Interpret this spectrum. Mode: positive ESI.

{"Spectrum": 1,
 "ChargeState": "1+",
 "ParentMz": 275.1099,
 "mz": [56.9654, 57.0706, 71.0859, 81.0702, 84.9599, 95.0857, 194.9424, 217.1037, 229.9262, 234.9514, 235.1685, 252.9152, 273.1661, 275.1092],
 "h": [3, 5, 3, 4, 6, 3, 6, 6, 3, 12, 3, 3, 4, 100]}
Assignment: Fragments with one fitting formula: 95.0857 C7H11+, 81.0702 C6H9+, 71.0859 C5H11+. RT 123 s.

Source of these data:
Instrument: Q Exactive Plus
Study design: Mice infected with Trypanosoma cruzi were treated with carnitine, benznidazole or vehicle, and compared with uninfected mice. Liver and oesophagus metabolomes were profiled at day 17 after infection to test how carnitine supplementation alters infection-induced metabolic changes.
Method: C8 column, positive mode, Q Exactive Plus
Run type: pooled QC
Data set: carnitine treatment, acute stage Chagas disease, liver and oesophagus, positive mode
